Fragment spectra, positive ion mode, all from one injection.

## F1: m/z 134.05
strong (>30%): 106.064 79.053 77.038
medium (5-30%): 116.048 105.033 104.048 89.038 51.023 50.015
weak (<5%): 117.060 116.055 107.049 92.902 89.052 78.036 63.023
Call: Likely inorganic or metal-containing ion. A better scan would help confirm this. Confidence 0.78. tR 4.9 min.

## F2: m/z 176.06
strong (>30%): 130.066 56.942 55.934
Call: Likely inorganic or metal-containing ion. A better scan would help confirm this. Confidence 0.78. tR 4.9 min.

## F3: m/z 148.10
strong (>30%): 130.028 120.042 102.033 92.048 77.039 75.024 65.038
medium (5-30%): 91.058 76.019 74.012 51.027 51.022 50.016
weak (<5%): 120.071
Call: Likely inorganic or metal-containing ion. A better scan would help confirm this. Confidence 0.78. tR 5.1 min.

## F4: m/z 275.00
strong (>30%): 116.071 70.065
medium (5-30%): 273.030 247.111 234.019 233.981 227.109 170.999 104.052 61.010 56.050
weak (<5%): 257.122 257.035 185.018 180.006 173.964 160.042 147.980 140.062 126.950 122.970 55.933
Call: Likely inorganic or metal-containing ion. A better scan would help confirm this. Confidence 0.78. tR 5.2 min.

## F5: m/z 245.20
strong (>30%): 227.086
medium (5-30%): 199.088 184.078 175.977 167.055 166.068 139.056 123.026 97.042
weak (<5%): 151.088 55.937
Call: Likely inorganic or metal-containing ion. A better scan would help confirm this. Confidence 0.78. tR 5.0 min.

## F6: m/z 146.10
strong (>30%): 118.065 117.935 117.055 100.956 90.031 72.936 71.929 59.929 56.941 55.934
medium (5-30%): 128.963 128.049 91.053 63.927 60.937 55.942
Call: Likely inorganic or metal-containing ion. Confidence 0.80. tR 4.9 min.

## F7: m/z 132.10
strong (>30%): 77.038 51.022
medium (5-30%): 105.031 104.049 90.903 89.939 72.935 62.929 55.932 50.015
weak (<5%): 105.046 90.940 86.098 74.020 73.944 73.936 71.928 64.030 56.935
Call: Not annotated. The spectrum may be mixed. tR 4.9 min.

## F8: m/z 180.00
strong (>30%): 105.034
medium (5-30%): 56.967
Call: Likely inorganic or metal-containing ion. A better scan would help confirm this. Confidence 0.78. tR 5.0 min.

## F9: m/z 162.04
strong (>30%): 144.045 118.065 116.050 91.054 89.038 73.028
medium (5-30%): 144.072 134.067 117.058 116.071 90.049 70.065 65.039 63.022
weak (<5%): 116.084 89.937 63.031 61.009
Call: Unknown. tR 5.4 min.

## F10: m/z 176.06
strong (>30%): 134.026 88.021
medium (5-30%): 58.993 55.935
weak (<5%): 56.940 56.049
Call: Likely inorganic or metal-containing ion. A better scan would help confirm this. Confidence 0.78. tR 5.1 min.

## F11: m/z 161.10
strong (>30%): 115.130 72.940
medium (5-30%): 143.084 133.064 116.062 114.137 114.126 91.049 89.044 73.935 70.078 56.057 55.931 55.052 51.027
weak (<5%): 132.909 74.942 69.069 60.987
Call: Likely inorganic or metal-containing ion. A better scan would help confirm this. Confidence 0.78. tR 5.2 min.

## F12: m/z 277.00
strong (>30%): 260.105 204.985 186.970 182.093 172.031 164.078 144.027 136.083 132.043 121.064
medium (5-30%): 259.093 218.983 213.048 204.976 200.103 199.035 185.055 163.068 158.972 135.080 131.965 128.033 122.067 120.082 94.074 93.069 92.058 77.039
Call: Likely inorganic or metal-containing ion. A better scan would help confirm this. Confidence 0.78. tR 5.0 min.

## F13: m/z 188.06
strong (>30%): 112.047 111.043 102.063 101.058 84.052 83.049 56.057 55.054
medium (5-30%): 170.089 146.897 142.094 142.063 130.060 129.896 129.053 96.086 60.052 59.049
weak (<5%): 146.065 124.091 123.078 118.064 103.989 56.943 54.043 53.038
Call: Likely inorganic or metal-containing ion. A better scan would help confirm this. Confidence 0.78. tR 5.1 min.

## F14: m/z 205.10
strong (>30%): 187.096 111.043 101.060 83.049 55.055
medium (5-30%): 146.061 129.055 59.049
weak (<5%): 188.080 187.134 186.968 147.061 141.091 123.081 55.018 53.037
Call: Low-mass fragments fit 101.060 C5H9O2+, 83.049 C5H7O+, 55.055 C4H7+. tR 5.2 min.

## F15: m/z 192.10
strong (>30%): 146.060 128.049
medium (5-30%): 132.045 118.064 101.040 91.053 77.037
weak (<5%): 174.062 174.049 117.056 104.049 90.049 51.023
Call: Low-mass fragments fit 146.060 C9H8NO+. tR 5.4 min.

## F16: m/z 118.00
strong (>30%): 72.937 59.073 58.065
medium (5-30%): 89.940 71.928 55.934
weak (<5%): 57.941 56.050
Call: Likely inorganic or metal-containing ion. A better scan would help confirm this. Confidence 0.78. tR 4.9 min.

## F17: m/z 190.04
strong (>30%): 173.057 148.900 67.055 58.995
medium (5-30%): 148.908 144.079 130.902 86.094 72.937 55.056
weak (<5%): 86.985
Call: Likely inorganic or metal-containing ion. A better scan would help confirm this. Confidence 0.78. tR 5.1 min.

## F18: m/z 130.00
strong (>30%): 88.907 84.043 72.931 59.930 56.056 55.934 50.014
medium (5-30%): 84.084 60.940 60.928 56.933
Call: Likely inorganic or metal-containing ion. Confidence 0.80. tR 5.3 min.

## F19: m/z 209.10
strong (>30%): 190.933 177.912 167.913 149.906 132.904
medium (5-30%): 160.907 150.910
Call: Likely inorganic or metal-containing ion. Confidence 0.80. tR 5.0 min.

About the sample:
Sample origin: Mus musculus
Acquired on: ABI Sciex 5600 TripleTOF
Treatment: none (chow diet)
Material: serum
Genotype: wild type
Project: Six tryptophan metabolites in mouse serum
